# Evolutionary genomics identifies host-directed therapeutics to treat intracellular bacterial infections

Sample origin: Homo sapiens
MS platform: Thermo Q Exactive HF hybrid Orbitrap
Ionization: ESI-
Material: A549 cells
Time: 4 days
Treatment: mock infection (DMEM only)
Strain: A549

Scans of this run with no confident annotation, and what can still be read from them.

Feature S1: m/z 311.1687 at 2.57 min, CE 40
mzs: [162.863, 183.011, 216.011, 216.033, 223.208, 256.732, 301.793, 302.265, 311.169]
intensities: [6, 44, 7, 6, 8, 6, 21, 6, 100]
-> Composition C17H27O3S-; not identified further. A better scan would help confirm this.

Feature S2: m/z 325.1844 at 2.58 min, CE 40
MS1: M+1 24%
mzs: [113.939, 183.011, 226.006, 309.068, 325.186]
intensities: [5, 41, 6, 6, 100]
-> Tentatively 4-dodecan-3-ylbenzenesulfonic acid, CCCCCCCCCC(CC)c1ccc(S(=O)(=O)O)cc1 or a related isomer (C18H30O3S, [M-H]-). A better scan would help confirm this.
Chance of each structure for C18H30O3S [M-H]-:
- 4-dodecan-3-ylbenzenesulfonic acid, CCCCCCCCCC(CC)c1ccc(S(=O)(=O)O)cc1 22%
- Dodecylbenzenesulfonic acid, CCCCCCCCCCCCc1ccc(S(=O)(=O)O)cc1 7%
- 4-dodecan-4-ylbenzenesulfonic acid, CCCCCCCCC(CCC)c1ccc(S(=O)(=O)O)cc1 5%
- 4-dodecan-6-ylbenzenesulfonic acid, CCCCCCC(CCCCC)c1ccc(S(=O)(=O)O)cc1 5%
- 4-dodecan-5-ylbenzenesulfonic acid, CCCCCCCC(CCCC)c1ccc(S(=O)(=O)O)cc1 5%
- something else 56%

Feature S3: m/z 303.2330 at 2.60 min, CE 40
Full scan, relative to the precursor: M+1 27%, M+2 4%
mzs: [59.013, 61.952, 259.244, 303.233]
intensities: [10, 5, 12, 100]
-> Likely formula C20H32O2 ([M-H]-, ion C20H31O2-).

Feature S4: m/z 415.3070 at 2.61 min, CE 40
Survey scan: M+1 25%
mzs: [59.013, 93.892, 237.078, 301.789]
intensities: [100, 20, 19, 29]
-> Ion formula probably C23H43O6-.

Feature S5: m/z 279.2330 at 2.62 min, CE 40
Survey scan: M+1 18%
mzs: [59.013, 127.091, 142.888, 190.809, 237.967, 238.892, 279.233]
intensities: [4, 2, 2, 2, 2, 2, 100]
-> Ion formula probably C18H31O2-. A better scan would help confirm this.

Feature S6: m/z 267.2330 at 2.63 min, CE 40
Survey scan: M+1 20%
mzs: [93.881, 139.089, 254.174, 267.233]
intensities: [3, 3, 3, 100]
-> Ion formula probably C17H31O2-.

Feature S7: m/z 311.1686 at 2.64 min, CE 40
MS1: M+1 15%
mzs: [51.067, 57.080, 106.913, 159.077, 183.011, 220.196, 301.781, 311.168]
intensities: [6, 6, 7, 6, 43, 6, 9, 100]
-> Likely formula C17H28O3S ([M-H]-, ion C17H27O3S-). Likely class: Benzene and substituted derivatives. A better scan would help confirm this.
Chance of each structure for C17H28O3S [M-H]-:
- 4-undecan-3-ylbenzenesulfonic acid, CCCCCCCCC(CC)c1ccc(S(=O)(=O)O)cc1 12%
- 4-undecan-6-ylbenzenesulfonic acid, CCCCCC(CCCCC)c1ccc(S(=O)(=O)O)cc1 10%
- C11-LAS, CCCCCCC(CCCC)c1ccc(S(=O)(=O)O)cc1 6%
- 4-undecan-2-ylbenzenesulfonic acid, CCCCCCCCCC(C)c1ccc(S(=O)(=O)O)cc1 6%
- something else 66%

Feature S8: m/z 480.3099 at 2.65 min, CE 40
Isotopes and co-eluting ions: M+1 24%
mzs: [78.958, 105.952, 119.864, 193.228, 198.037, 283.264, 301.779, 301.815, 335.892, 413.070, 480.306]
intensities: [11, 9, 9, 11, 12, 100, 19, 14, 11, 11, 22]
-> A weak lead: LPE 18:0, C23H48NO7P, [M-H]-.

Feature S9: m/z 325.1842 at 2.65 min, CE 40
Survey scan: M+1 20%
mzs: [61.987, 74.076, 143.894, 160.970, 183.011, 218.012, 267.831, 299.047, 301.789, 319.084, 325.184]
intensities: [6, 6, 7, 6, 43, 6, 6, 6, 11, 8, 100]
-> Composition C18H29O3S-; not identified further. A better scan would help confirm this.

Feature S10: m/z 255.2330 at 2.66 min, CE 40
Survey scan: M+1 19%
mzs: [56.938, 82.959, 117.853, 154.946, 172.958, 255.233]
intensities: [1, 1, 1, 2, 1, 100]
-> Ion formula probably C16H31O2-. May be an in-source fragment.

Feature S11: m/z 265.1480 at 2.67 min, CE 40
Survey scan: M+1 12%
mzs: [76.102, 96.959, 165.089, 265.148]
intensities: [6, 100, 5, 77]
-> Ion formula probably C12H25O4S-.

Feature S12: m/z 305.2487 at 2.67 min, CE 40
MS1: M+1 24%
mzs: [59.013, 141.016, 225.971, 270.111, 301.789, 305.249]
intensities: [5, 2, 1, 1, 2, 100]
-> Composition C20H33O2-; not identified further. A better scan would help confirm this.

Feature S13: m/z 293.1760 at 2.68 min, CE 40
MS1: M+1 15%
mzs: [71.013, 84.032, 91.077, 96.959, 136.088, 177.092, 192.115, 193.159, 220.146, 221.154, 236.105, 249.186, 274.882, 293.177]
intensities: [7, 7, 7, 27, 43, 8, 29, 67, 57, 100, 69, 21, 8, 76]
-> Losses from the precursor: CO2 to 249.186.

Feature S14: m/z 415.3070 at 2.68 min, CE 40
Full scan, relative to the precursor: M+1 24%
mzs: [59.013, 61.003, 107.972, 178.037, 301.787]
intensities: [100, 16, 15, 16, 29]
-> Ion formula probably C23H43O6-.

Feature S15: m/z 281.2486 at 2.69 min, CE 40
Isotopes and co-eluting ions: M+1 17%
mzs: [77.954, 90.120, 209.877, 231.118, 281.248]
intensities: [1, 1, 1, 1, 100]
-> Ion formula probably C18H33O2-.
